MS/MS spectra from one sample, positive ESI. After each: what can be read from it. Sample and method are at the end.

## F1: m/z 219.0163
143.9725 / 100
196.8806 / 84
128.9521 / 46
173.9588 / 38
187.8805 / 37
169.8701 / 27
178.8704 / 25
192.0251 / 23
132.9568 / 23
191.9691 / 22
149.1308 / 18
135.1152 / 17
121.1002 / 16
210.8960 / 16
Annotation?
Reads as inorganic or metal-containing ion. tR 5 s.

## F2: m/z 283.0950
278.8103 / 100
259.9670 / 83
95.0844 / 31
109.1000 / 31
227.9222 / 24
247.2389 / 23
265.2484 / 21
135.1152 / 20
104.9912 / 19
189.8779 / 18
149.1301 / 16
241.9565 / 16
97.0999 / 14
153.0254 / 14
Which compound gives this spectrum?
By mass alone: 109.1000 C8H13+, 97.0999 C7H13+, 95.0844 C7H11+. No confident formula. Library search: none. tR 16 s.

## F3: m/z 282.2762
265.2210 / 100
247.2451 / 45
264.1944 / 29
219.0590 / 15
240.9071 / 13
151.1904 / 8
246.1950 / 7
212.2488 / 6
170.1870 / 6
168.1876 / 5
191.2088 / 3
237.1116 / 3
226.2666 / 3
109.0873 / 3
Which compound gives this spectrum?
The ion is C18H36NO+. This scan alone may not settle the call. Some main peaks are unassigned, so the spectrum may be mixed. tR 42 s.

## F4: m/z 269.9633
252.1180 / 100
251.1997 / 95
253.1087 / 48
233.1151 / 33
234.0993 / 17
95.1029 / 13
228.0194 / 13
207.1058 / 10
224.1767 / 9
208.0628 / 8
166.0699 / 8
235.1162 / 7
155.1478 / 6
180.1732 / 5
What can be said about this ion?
Reads as inorganic or metal-containing ion. This scan alone may not settle the call. tR 49 s.

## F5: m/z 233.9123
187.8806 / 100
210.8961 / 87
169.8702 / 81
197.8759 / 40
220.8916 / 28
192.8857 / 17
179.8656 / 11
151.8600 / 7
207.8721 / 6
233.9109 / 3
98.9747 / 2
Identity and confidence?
Reads as inorganic or metal-containing ion. tR 59 s.

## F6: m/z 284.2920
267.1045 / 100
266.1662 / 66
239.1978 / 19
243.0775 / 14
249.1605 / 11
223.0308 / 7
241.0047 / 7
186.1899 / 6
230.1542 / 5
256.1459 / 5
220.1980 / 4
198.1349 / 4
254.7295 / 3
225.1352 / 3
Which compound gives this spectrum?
Tentative composition C18H38NO+. Some main peaks are unassigned, so the spectrum may be mixed. tR 76 s.

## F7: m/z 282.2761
282.2761 / 100 = C18H36NO+ precursor
265.2503 / 22 = C18H33O+ (NH3 lost)
247.2392 / 20 = C18H31+ (H2O + NH3 lost)
97.1004 / 6 = C7H13+
95.0847 / 6 = C7H11+
276.8121 / 5
114.0901 / 5 = C6H12NO+
149.1311 / 5 = C11H17+
135.1153 / 5 = C10H15+
111.1159 / 5 = C8H15+
128.1051 / 4 = C7H14NO+
123.1157 / 4 = C9H15+
259.9672 / 4
109.0999 / 4 = C8H13+
Annotation?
Tentatively the lipid FA 18:1 amide (C18H35NO, [M+H]+). tR 104 s.

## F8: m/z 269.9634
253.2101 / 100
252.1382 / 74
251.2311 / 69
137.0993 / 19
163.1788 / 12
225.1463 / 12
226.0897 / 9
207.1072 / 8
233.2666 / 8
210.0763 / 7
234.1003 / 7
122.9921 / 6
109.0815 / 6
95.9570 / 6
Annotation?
Reads as inorganic or metal-containing ion. This scan alone may not settle the call. tR 109 s.

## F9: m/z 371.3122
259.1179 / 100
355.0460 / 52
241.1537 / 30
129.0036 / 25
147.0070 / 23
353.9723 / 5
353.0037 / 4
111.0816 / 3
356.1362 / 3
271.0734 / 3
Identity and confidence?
The ion is C22H43O4+. This scan alone may not settle the call. Some main peaks are unassigned, so the spectrum may be mixed. tR 129 s.

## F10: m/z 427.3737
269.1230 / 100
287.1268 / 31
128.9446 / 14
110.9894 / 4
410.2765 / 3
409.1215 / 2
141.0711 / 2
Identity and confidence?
The ion is C26H51O4+. This scan alone may not settle the call. Some main peaks are unassigned, so the spectrum may be mixed. tR 134 s.

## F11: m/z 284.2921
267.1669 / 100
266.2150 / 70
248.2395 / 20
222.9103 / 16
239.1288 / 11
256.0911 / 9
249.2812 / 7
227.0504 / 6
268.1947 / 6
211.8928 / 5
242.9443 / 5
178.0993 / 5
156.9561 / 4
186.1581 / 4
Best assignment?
Tentative composition C18H38NO+. Some main peaks are unassigned, so the spectrum may be mixed. tR 137 s.

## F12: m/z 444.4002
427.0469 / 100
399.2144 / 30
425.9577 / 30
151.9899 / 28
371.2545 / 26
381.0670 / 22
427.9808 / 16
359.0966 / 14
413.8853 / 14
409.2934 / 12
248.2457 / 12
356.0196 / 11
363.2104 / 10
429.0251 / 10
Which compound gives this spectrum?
Tentative composition C26H54NO4+. This ion alone may not settle the call. Some main peaks are unassigned, so the spectrum may be mixed. tR 141 s.

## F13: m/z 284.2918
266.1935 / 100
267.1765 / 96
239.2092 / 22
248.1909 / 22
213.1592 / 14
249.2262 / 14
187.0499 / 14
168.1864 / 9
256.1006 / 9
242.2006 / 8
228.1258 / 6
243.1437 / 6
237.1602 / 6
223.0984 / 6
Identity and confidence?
Tentative composition C18H38NO+. Some main peaks are unassigned, so the spectrum may be mixed. tR 215 s.

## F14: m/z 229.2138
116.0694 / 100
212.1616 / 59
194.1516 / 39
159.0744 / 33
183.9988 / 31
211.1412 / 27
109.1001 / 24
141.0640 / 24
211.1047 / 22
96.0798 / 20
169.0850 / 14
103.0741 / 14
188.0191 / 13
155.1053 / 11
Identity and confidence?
By mass alone: 103.0741 C5H11O2+. No confident formula. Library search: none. tR 225 s.

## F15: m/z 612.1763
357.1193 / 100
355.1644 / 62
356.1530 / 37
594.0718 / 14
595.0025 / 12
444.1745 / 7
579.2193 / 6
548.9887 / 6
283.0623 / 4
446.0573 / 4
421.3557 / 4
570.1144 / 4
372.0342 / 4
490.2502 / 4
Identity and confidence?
Tentative formulas, best first: C29H30N3O12+ (64% of fragment height). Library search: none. tR 260 s.

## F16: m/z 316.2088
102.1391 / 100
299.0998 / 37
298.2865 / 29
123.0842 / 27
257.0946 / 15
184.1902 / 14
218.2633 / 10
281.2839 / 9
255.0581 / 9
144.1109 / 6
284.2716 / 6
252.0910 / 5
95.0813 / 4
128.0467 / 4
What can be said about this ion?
Tentative composition C16H30NO5+. Some main peaks are unassigned, so the spectrum may be mixed. tR 277 s.

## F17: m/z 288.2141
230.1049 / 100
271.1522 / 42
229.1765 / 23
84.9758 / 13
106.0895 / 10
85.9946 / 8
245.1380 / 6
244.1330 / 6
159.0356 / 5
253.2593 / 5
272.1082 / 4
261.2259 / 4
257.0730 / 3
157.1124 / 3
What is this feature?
Tentative composition C15H30NO4+. Some main peaks are unassigned, so the spectrum may be mixed. tR 280 s.

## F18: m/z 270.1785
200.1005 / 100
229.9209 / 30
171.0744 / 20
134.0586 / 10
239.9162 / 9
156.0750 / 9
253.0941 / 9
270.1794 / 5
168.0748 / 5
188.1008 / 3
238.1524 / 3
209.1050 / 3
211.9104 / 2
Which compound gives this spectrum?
By mass alone: 171.0744 C7H11N2O3+, 156.0750 C6H10N3O2+. Tentative formulas, best first: C13H24N3O3+ (60% of fragment height). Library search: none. tR 335 s.

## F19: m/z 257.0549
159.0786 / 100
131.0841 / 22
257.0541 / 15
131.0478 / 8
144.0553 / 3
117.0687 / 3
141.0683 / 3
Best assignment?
Precursor loses H3PO4 to 159.0786. Tentative formulas, best first: C11H14O5P+ (92% of fragment height); C13H14KO3+ (92% of fragment height). The first would be C11H13O5P as [M+H]+. Under C11H14O5P+: assigned ions: 159.0786 C11H11O+, 131.0841 C10H11+, 131.0478 C9H7O+. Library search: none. tR 339 s.

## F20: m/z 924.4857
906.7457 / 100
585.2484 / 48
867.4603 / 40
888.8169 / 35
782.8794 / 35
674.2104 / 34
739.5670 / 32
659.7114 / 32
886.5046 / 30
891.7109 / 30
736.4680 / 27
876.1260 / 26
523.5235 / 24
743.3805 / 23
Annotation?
Tentative composition C47H74NO17+. Some main peaks are unassigned, so the spectrum may be mixed. tR 342 s.

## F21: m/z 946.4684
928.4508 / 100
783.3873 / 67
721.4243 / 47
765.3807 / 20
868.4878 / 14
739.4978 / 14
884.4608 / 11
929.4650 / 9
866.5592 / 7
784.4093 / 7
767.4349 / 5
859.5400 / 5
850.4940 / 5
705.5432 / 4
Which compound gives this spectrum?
Tentative composition C47H73NNaO17+. tR 350 s.

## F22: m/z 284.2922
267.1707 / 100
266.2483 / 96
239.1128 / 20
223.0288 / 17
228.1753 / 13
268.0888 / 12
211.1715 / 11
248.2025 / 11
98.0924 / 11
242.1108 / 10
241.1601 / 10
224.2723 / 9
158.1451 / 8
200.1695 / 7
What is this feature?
Tentative composition C18H38NO+. Some main peaks are unassigned, so the spectrum may be mixed. tR 351 s.

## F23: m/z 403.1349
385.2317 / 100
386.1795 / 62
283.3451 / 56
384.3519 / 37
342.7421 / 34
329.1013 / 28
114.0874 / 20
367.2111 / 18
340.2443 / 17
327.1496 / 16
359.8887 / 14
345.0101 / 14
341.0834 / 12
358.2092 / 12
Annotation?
The ion is C21H23O8+. This scan alone may not settle the call. Some main peaks are unassigned, so the spectrum may be mixed. tR 405 s.

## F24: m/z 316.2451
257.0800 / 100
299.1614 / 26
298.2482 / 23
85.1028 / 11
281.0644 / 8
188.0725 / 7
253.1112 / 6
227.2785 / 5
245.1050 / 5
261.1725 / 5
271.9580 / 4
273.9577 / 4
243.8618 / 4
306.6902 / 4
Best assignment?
Tentative composition C17H34NO4+. Some main peaks are unassigned, so the spectrum may be mixed. tR 410 s.

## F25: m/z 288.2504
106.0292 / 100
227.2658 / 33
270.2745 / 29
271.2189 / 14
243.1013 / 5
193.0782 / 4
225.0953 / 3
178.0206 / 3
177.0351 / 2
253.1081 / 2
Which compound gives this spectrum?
Tentative composition C16H34NO3+. tR 420 s.

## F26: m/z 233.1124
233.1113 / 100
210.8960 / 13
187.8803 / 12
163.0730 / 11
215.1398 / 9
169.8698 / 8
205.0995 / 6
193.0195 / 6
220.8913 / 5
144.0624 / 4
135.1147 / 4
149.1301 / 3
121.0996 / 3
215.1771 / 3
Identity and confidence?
By mass alone: 121.0996 C9H13+. No confident formula. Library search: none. tR 433 s.

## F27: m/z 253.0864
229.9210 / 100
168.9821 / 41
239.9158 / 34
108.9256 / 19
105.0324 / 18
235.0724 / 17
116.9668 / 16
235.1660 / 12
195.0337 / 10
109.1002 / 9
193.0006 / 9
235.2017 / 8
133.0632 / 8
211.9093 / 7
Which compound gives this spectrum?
By mass alone: 109.1002 C8H13+. No confident formula. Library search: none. tR 438 s.

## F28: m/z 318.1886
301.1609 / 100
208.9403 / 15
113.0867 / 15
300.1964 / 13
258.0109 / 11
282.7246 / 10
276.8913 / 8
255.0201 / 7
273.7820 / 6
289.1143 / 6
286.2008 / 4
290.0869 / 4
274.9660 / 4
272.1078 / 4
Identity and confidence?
Precursor loses NH3 to 301.1609. Tentative formulas, best first: C15H28NO6+ (21% of fragment height). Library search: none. tR 465 s.

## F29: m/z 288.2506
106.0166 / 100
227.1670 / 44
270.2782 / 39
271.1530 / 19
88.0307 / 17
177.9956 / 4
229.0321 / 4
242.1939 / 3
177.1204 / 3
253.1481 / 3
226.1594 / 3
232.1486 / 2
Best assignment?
Tentative composition C16H34NO3+. Some main peaks are unassigned, so the spectrum may be mixed. tR 486 s.

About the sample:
Sample origin: Homo sapiens
Mass spectrometer: LTQ Orbitrap Velos
Sample: strain: Calu-3; material: cultured lung cells, lipid extract; method: lipidomics LC-MS/MS, positive mode, C18 column, LTQ Orbitrap Velos; extract: MPLEx chloroform/methanol, organic phase (lipids); treatment: pandemic H1N1 influenza virus (Cal04); time: 12 h
Title: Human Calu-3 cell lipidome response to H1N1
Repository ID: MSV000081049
